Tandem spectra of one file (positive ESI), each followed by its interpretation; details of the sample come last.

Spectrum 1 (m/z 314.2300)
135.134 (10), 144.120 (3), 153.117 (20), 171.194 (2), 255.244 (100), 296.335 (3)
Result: Ion formula probably C17H32NO4+. This scan alone may not settle the call. Some main peaks are unassigned, so the spectrum may be mixed. Retention 10.7 min.

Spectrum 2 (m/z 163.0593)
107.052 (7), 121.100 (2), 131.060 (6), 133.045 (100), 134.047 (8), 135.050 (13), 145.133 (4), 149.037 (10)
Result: Ion formula probably C6H11O5+. This scan alone may not settle the call. Some main peaks are unassigned, so the spectrum may be mixed. Retention 10.7 min.

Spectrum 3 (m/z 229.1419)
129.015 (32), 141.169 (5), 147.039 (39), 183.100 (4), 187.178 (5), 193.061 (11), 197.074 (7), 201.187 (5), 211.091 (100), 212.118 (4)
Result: Ion formula probably C12H21O4+. This scan alone may not settle the call. Some main peaks are unassigned, so the spectrum may be mixed. Retention 10.7 min.

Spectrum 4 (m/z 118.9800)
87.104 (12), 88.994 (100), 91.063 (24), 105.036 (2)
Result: Likely inorganic or metal-containing ion. This scan alone may not settle the call. Retention 10.8 min.

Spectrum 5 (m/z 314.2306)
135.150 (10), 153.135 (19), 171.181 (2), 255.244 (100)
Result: Ion formula probably C17H32NO4+. This scan alone may not settle the call. Some main peaks are unassigned, so the spectrum may be mixed. Retention 10.7 min.

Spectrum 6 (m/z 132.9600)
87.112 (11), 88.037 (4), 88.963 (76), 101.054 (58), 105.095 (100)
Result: Likely inorganic or metal-containing ion. This scan alone may not settle the call. Retention 10.8 min.

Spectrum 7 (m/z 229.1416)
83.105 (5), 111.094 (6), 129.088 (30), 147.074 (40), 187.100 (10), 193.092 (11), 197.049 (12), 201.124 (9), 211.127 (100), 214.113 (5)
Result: Ion formula probably C12H21O4+. This scan alone may not settle the call. Some main peaks are unassigned, so the spectrum may be mixed. Retention 10.9 min.

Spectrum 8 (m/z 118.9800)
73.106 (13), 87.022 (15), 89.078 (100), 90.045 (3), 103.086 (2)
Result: Likely inorganic or metal-containing ion. This scan alone may not settle the call. Retention 10.7 min.

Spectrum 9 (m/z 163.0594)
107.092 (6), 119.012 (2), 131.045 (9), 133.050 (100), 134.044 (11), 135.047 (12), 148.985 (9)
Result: Ion formula probably C6H11O5+. This scan alone may not settle the call. Retention 10.7 min.
Annotated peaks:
  133.050: C5H9O4+ loss of CH2O

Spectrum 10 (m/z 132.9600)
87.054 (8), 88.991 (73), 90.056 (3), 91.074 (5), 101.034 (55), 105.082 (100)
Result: Likely inorganic or metal-containing ion. This scan alone may not settle the call. Retention 10.8 min.

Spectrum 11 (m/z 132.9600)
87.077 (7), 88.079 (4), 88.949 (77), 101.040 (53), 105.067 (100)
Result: Likely inorganic or metal-containing ion. This scan alone may not settle the call. Retention 10.9 min.

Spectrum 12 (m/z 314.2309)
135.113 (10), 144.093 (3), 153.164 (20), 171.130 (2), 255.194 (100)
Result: Ion formula probably C17H32NO4+. This scan alone may not settle the call. Retention 10.7 min.
Annotated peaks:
  153.164: C11H21+
  255.194: C15H27O3+ loss of C2H5NO

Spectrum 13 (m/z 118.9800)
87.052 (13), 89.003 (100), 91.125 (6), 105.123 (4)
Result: Likely inorganic or metal-containing ion. This scan alone may not settle the call. Retention 10.8 min.

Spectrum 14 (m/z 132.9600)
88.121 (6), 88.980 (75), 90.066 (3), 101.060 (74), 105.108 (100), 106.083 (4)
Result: Likely inorganic or metal-containing ion. This scan alone may not settle the call. Retention 10.9 min.

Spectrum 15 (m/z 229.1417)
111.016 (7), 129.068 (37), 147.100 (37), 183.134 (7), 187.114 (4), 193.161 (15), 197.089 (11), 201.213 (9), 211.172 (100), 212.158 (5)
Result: Ion formula probably C12H21O4+. This scan alone may not settle the call. Some main peaks are unassigned, so the spectrum may be mixed. Retention 10.8 min.

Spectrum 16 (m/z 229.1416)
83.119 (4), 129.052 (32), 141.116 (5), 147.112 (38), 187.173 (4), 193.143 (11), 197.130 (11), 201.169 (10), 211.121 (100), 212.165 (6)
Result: Ion formula probably C12H21O4+. This scan alone may not settle the call. Some main peaks are unassigned, so the spectrum may be mixed. Retention 10.8 min.

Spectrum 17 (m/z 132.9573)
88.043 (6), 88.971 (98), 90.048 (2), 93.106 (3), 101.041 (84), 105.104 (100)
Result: Likely inorganic or metal-containing ion. This scan alone may not settle the call. Retention 10.8 min.

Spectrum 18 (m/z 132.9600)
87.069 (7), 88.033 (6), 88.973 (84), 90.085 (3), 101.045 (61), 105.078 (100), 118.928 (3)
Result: Likely inorganic or metal-containing ion. This scan alone may not settle the call. Retention 10.8 min.

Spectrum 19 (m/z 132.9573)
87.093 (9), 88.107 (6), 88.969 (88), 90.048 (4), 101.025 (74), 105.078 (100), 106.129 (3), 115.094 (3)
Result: Likely inorganic or metal-containing ion. This scan alone may not settle the call. Retention 10.8 min.

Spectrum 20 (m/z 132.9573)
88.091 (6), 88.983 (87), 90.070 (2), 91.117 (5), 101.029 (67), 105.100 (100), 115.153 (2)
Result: Likely inorganic or metal-containing ion. This scan alone may not settle the call. Retention 10.7 min.

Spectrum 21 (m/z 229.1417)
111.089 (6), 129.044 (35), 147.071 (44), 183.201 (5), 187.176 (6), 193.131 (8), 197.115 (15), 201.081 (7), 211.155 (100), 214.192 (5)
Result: Ion formula probably C12H21O4+. This scan alone may not settle the call. Some main peaks are unassigned, so the spectrum may be mixed. Retention 10.9 min.

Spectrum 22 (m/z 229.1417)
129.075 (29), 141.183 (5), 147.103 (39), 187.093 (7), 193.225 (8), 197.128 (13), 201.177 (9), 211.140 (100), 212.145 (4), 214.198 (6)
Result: Ion formula probably C12H21O4+. This scan alone may not settle the call. Some main peaks are unassigned, so the spectrum may be mixed. Retention 10.8 min.

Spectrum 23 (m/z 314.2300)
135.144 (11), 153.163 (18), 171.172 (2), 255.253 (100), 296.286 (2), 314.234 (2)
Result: Ion formula probably C17H32NO4+. This scan alone may not settle the call. Some main peaks are unassigned, so the spectrum may be mixed. Retention 10.8 min.

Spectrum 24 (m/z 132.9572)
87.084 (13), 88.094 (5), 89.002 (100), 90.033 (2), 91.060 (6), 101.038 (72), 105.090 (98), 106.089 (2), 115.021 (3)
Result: Likely inorganic or metal-containing ion. This scan alone may not settle the call. Retention 10.7 min.

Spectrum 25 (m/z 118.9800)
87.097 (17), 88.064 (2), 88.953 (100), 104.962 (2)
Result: Likely inorganic or metal-containing ion. This scan alone may not settle the call. Retention 10.7 min.

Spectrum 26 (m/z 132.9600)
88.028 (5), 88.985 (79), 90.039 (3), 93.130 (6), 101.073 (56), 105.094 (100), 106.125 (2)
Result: Likely inorganic or metal-containing ion. This scan alone may not settle the call. Retention 10.9 min.

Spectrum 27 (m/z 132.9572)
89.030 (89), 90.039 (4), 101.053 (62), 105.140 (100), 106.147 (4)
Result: Likely inorganic or metal-containing ion. This scan alone may not settle the call. Retention 10.8 min.

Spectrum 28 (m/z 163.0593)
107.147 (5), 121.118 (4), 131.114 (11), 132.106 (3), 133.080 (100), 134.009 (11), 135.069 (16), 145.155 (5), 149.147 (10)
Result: Ion formula probably C6H11O5+. This scan alone may not settle the call. Some main peaks are unassigned, so the spectrum may be mixed. Retention 10.8 min.

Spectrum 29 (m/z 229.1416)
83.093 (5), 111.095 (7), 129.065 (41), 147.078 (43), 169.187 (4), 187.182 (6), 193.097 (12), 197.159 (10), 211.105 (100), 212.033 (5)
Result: Ion formula probably C12H21O4+. This scan alone may not settle the call. Some main peaks are unassigned, so the spectrum may be mixed. Retention 10.8 min.

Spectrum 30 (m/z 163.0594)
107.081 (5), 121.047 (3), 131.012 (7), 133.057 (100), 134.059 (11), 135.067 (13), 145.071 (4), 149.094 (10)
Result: Ion formula probably C6H11O5+. This scan alone may not settle the call. Some main peaks are unassigned, so the spectrum may be mixed. Retention 10.7 min.

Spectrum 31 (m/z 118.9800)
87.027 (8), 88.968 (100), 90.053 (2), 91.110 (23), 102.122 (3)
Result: Likely inorganic or metal-containing ion. This scan alone may not settle the call. Retention 10.8 min.

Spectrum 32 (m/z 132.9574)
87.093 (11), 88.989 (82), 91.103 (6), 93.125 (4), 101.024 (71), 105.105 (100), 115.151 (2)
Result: Likely inorganic or metal-containing ion. This scan alone may not settle the call. Retention 10.7 min.

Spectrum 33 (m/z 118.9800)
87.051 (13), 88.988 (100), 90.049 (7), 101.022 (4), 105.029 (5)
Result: Likely inorganic or metal-containing ion. This scan alone may not settle the call. Retention 10.8 min.

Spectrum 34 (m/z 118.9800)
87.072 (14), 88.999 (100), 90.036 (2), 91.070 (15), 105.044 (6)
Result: Likely inorganic or metal-containing ion. This scan alone may not settle the call. Retention 10.7 min.

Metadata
Mass spectrometer: LTQ Orbitrap Velos (Thermo Scientific)
Run type: pooled QC
Title: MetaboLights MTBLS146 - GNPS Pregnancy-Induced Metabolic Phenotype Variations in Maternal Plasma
Keywords: Homo sapiens
